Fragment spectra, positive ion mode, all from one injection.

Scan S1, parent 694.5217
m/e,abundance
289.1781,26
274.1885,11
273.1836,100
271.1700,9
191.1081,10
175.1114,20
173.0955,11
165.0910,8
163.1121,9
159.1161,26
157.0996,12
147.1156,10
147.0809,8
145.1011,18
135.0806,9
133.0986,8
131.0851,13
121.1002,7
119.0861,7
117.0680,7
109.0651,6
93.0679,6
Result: Fragments with one fitting formula: 163.1121 C11H15O+, 135.0806 C9H11O+, 131.0851 C10H11+, 119.0861 C9H11+, 109.0651 C7H9O+. Retention 14.5 min.

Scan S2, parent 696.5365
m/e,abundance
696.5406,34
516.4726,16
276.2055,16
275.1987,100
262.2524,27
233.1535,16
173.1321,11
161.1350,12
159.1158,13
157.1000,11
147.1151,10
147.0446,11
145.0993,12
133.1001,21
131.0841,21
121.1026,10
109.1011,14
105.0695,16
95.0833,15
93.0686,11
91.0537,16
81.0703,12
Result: Tentative composition C40H74NO8+. Retention 14.6 min.
Peak assignments: 81.0703 C6H9+ | 91.0537 C7H7+ | 105.0695 C8H9+ | 109.1011 C8H13+ | 147.0446 C9H7O2+ | 157.1000 C12H13+ | 173.1321 C13H17+ | 233.1535 C15H21O2+ | 262.2524 C18H32N+ | 275.1987 C18H27O2+ | 696.5406 C40H74NO8+ precursor

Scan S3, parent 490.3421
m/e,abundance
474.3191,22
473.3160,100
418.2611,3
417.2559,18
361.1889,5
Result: Neutral losses: NH3 to 473.3160. Candidate ion formulas, none certain: C36H44N+ 0.64. Under C36H44N+: assigned ions: 473.3160 C36H41+, 417.2559 C32H33+. Retention 14.5 min.

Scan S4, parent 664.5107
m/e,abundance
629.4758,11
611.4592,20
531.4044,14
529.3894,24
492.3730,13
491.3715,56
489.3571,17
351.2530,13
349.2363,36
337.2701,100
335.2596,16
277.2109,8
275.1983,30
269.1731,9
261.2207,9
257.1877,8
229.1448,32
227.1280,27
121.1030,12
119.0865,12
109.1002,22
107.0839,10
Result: Composition C39H70NO7+; not identified further. Retention 14.6 min.
Peak assignments: 109.1002 C8H13+ | 227.1280 C12H19O4+ | 229.1448 C15H19NO+• | 257.1877 C18H25O+ | 261.2207 C18H29O+ | 269.1731 C15H25O4+ | 275.1983 C18H27O2+ | 335.2596 C24H33N+• | 349.2363 C21H33O4+ | 351.2530 C21H35O4+ | 489.3571 C30H49O5+ | 491.3715 C30H51O5+ | 531.4044 C33H55O5+ | 629.4758 C39H65O6+

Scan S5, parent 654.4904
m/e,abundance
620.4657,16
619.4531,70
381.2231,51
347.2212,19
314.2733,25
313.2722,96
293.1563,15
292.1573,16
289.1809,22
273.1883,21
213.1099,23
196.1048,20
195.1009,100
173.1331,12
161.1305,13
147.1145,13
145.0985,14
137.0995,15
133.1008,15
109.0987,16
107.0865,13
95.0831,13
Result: Tentative composition C37H68NO8+. A better scan would help confirm this. Retention 14.7 min.
Peak assignments: 195.1009 C11H15O3+ | 289.1809 C21H23N+• | 313.2722 C19H37O3+ | 347.2212 C21H31O4+ | 619.4531 C37H63O7+ | 620.4657 C37H64O7+•

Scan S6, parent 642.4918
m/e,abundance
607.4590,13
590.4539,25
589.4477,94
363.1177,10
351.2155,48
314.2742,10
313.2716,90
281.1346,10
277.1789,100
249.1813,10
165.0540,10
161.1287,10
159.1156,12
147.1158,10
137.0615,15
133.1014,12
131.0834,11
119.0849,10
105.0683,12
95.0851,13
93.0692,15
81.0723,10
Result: C36H68NO8+; most likely C36H64O8 as [M+NH4]+. No structure assigned. Retention 14.6 min.
Peak assignments: 93.0692 C7H9+ | 95.0851 C7H11+ | 119.0849 C9H11+ | 165.0540 C9H9O3+ | 277.1789 C17H25O3+ | 313.2716 C19H37O3+ | 351.2155 C20H31O5+ | 589.4477 C36H61O6+

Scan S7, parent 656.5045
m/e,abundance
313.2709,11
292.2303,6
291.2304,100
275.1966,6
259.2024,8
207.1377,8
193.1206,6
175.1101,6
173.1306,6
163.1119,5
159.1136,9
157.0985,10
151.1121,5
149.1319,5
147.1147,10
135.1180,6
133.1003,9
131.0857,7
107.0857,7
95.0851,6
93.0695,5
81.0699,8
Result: Tentative composition C37H70NO8+. Another ion of the same compound would help confirm this. Retention 14.7 min.
Peak assignments: 81.0699 C6H9+ | 93.0695 C7H9+ | 95.0851 C7H11+ | 107.0857 C8H11+ | 131.0857 C10H11+ | 149.1319 C11H17+ | 151.1121 C10H15O+ | 163.1119 C11H15O+ | 193.1206 C12H17O2+ | 207.1377 C13H19O2+ | 291.2304 C19H31O2+ | 313.2709 C19H37O3+

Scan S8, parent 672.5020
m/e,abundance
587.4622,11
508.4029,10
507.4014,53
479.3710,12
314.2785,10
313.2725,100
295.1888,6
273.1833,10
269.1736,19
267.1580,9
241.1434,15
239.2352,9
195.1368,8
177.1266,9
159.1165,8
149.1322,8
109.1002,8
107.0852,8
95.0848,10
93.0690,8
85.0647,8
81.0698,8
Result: Fragments with one fitting formula: 149.1322 C11H17+, 109.1002 C8H13+, 107.0852 C8H11+, 95.0848 C7H11+, 93.0690 C7H9+, 81.0698 C6H9+. Candidate ion formulas, none certain: C37H70NO9+ 0.31. Retention 14.4 min.

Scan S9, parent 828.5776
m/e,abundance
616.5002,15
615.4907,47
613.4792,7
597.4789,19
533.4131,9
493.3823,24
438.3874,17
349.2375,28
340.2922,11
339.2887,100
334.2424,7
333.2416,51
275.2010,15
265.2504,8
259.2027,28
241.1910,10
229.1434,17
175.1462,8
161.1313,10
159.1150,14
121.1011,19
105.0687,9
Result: Fragments with one fitting formula: 105.0687 C8H9+. Retention 14.5 min.

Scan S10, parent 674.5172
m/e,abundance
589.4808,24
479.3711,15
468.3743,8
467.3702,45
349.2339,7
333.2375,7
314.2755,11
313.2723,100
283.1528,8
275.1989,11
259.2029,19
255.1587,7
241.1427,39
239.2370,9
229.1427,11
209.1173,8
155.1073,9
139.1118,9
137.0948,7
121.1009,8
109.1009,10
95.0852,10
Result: Fragments with one fitting formula: 139.1118 C9H15O+, 109.1009 C8H13+, 95.0852 C7H11+. Retention 14.8 min.

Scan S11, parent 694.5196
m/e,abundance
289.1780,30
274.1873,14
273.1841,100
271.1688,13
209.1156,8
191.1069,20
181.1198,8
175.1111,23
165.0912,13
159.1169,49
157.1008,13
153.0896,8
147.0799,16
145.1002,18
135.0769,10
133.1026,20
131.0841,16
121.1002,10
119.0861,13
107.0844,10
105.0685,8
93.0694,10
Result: Fragments with one fitting formula: 157.1008 C12H13+, 119.0861 C9H11+, 107.0844 C8H11+, 93.0694 C7H9+. Retention 14.5 min.

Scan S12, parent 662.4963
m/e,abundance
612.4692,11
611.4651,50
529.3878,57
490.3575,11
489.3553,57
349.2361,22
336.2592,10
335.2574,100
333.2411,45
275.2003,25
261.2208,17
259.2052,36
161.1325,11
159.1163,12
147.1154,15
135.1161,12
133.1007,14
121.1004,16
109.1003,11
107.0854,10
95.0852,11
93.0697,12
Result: Tentative composition C37H69NNaO7+. Another ion of the same compound would help confirm this. Retention 14.8 min.
Peak assignments: 93.0697 C7H9+ | 95.0852 C7H11+ | 107.0854 C8H11+ | 109.1003 C8H13+ | 259.2052 C18H27O+ | 261.2208 C18H29O+ | 275.2003 C18H27O2+ | 335.2574 C21H35O3+ | 489.3553 C28H50NaO5+

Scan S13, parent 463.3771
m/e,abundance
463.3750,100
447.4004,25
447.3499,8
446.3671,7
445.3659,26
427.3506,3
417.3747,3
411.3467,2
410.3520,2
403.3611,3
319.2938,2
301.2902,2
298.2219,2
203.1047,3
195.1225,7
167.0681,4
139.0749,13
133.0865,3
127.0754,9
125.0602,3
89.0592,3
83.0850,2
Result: Tentative composition C29H51O4+. A better scan would help confirm this. Retention 14.8 min.

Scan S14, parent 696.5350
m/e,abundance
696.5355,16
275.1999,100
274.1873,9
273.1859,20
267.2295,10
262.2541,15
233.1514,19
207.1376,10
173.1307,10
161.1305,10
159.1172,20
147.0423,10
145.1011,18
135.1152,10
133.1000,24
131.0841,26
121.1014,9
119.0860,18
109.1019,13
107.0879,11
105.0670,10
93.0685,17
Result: Tentative composition C40H74NO8+. Retention 14.6 min.
Peak assignments: 119.0860 C9H11+ | 207.1376 C13H19O2+ | 267.2295 C17H31O2+ | 273.1859 C18H25O2+ | 275.1999 C18H27O2+ | 696.5355 C40H74NO8+ precursor

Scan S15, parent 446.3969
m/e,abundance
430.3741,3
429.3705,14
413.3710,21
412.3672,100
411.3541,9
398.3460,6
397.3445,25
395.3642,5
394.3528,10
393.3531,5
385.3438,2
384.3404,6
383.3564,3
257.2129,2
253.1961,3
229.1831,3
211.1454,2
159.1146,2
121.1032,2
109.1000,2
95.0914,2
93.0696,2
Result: C29H52NO2+; most likely C29H48O2 as [M+NH4]+. No structure assigned. Retention 14.8 min.
Peak assignments: 397.3445 C28H45O+ | 412.3672 C29H48O+• | 429.3705 C29H49O2+

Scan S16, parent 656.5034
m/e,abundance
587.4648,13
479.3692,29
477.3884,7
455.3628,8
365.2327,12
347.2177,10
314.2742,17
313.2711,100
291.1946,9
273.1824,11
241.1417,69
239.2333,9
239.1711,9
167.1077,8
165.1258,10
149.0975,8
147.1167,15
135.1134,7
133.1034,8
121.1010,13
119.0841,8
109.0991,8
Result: Tentative composition C37H70NO8+. A better scan would help confirm this. Retention 14.5 min.
Peak assignments: 241.1417 C13H21O4+ | 273.1824 C18H25O2+ | 291.1946 C18H27O3+ | 313.2711 C19H37O3+ | 479.3692 C29H51O5+

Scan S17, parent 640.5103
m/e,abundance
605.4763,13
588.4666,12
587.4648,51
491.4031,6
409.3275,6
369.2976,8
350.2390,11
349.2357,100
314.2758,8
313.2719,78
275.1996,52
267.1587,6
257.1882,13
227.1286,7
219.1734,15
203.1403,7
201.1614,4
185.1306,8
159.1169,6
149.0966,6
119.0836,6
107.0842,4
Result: Tentative composition C37H70NO7+. Retention 14.8 min.
Peak assignments: 149.0966 C10H13O+ | 219.1734 C15H23O+ | 257.1882 C18H25O+ | 267.1587 C15H23O4+ | 275.1996 C18H27O2+ | 313.2719 C19H37O3+ | 349.2357 C21H33O4+ | 369.2976 C22H41O4+ | 587.4648 C37H63O5+ | 605.4763 C37H65O6+

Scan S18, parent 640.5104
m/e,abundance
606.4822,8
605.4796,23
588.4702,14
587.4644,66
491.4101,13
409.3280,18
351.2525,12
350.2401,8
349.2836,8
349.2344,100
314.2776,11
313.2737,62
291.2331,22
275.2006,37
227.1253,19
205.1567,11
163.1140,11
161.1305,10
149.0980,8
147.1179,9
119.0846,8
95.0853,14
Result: Tentative composition C37H70NO7+. Retention 14.8 min.
Peak assignments: 95.0853 C7H11+ | 119.0846 C9H11+ | 275.2006 C18H27O2+ | 313.2737 C19H37O3+ | 349.2344 C21H33O4+ | 351.2525 C21H35O4+ | 409.3280 C25H45O4+ | 491.4101 C31H55O4+ | 587.4644 C37H63O5+ | 605.4796 C37H65O6+

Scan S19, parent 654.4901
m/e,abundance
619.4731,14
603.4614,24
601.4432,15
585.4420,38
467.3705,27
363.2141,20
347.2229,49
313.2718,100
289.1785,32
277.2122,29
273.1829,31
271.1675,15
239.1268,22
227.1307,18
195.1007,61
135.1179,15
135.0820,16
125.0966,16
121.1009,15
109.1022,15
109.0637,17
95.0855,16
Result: Fragments with one fitting formula: 125.0966 C8H13O+, 95.0855 C7H11+. Retention 14.4 min.

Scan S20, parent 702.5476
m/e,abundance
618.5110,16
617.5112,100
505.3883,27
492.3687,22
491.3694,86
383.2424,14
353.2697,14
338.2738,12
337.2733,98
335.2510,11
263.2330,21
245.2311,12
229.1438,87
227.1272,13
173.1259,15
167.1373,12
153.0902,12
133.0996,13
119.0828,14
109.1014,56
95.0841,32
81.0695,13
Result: Tentative composition C39H76NO9+. Retention 14.6 min.

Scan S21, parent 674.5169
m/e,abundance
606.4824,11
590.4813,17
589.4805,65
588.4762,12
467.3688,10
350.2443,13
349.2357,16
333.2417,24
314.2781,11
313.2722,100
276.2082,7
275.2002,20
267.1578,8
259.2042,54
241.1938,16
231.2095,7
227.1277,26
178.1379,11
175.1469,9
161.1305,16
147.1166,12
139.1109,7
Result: No confident match or formula. Retention 14.7 min.

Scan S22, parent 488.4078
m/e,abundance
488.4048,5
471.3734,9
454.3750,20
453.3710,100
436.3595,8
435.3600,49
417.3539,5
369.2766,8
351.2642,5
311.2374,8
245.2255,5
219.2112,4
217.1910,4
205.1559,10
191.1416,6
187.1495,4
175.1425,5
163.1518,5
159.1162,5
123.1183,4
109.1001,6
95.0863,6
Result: Tentative composition C31H54NO3+. A better scan would help confirm this. Retention 14.7 min.
Peak assignments: 109.1001 C8H13+ | 191.1416 C13H19O+ | 219.2112 C16H27+ | 245.2255 C18H29+ | 435.3600 C31H47O+ | 453.3710 C31H49O2+ | 488.4048 C31H54NO3+ precursor

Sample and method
Source given for the study: eudicotyledons
Mass spectrometer: Maxis II q-TOF
Preparation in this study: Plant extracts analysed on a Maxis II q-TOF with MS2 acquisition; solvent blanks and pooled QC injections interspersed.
Project: Various plant parts
